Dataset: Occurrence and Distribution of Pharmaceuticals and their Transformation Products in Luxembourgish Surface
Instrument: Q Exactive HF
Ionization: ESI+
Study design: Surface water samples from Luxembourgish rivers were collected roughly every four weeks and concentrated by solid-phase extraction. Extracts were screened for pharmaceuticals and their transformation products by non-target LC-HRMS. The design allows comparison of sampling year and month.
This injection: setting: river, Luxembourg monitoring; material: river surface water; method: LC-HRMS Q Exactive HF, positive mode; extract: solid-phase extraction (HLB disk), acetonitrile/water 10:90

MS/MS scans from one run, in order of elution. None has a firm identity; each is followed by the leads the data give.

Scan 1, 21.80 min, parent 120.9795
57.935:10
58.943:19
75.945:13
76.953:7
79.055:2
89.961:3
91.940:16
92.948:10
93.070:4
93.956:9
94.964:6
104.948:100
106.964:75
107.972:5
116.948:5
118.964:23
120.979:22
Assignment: Reads as inorganic or metal-containing ion. Confidence 0.80.

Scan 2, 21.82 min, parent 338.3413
55.055:18 = C4H7+
57.070:61 = C4H9+
67.054:20 = C5H7+
69.070:72 = C5H9+
71.086:52 = C5H11+
81.070:51 = C6H9+
83.086:95 = C6H11+
85.101:34 = C6H13+
86.060:14 = C4H8NO+
93.070:14 = C7H9+
95.086:51 = C7H11+
97.065:22 = C6H9O+
97.101:100 = C7H13+
100.076:27 = C5H10NO+
107.086:16 = C8H11+
109.101:40 = C8H13+
111.081:30 = C7H11O+
111.117:55 = C8H15+
114.092:38 = C6H12NO+
121.101:38 = C9H13+
123.117:23 = C9H15+
125.096:25 = C8H13O+
125.133:18 = C9H17+
128.107:23 = C7H14NO+
135.117:45 = C10H15+
137.133:10 = C10H17+
139.112:14 = C9H15O+ loss of C13H29N
142.123:15 = C8H16NO+ loss of C14H28
149.133:37 = C11H17+ loss of C11H27NO
153.128:11 = C10H17O+ loss of C12H27N
156.139:11 = C9H18NO+ loss of C13H26
163.148:25 = C12H19+ loss of C10H25NO
177.164:12 = C13H21+ loss of C9H23NO
303.305:36 = C22H39+ loss of H2O + NH3
321.315:31 = C22H41O+ loss of NH3
338.342:54 = C22H44NO+ precursor
Assignment: C22H44NO+; most likely C22H43NO as [M+H]+. No structure assigned. Class: Fatty Acyls. Confidence 0.96.

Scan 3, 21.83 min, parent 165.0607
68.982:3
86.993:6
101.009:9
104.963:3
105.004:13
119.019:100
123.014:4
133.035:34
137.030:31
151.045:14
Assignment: Reads as magnesium adduct ion (MgC4H13O5+). Confidence 0.94.

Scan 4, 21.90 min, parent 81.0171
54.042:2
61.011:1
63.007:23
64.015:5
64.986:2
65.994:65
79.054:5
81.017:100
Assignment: Mass differences fit H2O to 63.007.

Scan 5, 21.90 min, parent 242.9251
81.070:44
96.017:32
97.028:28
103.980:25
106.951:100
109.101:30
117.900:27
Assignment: Unknown.

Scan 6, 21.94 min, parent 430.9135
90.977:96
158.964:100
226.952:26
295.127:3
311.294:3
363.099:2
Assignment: Reads as salt cluster ion (C6H6O12Na7+). Confidence 0.84.

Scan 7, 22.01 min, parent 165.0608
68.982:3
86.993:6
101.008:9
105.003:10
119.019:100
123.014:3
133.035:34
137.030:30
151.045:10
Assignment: Reads as magnesium adduct ion (MgC4H13O5+). Confidence 0.94.

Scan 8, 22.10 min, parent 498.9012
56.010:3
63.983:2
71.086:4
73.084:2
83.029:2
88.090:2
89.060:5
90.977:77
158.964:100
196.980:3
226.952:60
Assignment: Reads as salt cluster ion (C7H3O10F6Na6+). Confidence 0.96.

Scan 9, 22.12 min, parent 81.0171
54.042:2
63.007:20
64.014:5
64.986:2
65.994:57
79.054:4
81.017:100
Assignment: Mass differences fit H2O to 63.007.

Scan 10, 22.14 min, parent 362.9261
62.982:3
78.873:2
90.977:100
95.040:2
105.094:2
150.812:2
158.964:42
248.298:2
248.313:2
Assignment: Reads as inorganic or metal-containing ion. Confidence 0.65.

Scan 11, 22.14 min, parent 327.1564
62.982:3
67.054:5 = C5H7+
76.913:2
89.060:3
109.101:3 = C8H13+
215.071:6 = C13H11O3+ loss of C5H13NaO
268.941:3
327.157:100 = C18H24NaO4+ precursor
Assignment: Ion formula probably C18H24NaO4+. A better scan would help confirm this. Confidence 0.74.

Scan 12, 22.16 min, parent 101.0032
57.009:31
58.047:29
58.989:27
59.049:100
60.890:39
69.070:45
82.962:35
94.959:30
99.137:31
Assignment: Composition C2H6NaOS+; not identified further. This ion alone may not settle the call.

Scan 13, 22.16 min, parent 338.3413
55.055:19 = C4H7+
57.070:70 = C4H9+
67.054:21 = C5H7+
69.070:75 = C5H9+
71.086:62 = C5H11+
81.070:50 = C6H9+
83.086:96 = C6H11+
85.101:34 = C6H13+
86.060:14 = C4H8NO+
93.070:14 = C7H9+
95.086:59 = C7H11+
97.065:29 = C6H9O+
97.101:100 = C7H13+
100.076:35 = C5H10NO+
107.086:19 = C8H11+
109.101:46 = C8H13+
111.081:27 = C7H11O+
111.117:54 = C8H15+
114.092:43 = C6H12NO+
121.101:44 = C9H13+
123.117:25 = C9H15+
125.096:24 = C8H13O+
125.133:21 = C9H17+
128.107:19 = C7H14NO+
135.117:59 = C10H15+
137.133:14 = C10H17+
139.112:21 = C9H15O+ loss of C13H29N
142.123:21 = C8H16NO+ loss of C14H28
149.133:38 = C11H17+ loss of C11H27NO
163.148:25 = C12H19+ loss of C10H25NO
177.164:16 = C13H21+ loss of C9H23NO
191.180:12
256.264:11 = C16H34NO+ loss of C6H10
303.305:34 = C22H39+ loss of H2O + NH3
321.315:28 = C22H41O+ loss of NH3
338.342:70 = C22H44NO+ precursor
Assignment: C22H44NO+; most likely C22H43NO as [M+H]+. No structure assigned. Class: Fatty Acyls. Confidence 0.95.

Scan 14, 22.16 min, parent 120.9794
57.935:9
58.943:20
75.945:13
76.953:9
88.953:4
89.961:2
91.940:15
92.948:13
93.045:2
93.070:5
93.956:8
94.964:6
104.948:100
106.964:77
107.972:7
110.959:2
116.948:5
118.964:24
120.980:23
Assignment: Reads as inorganic or metal-containing ion. Confidence 0.80.

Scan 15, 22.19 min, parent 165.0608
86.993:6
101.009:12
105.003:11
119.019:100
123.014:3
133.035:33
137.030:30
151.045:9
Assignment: Reads as magnesium adduct ion (MgC4H13O5+). Confidence 0.94.

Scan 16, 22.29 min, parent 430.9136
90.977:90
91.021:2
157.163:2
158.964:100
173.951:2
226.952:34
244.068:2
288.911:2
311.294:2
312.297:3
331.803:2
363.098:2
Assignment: Reads as salt cluster ion (C6H6O12Na7+). Confidence 0.84.
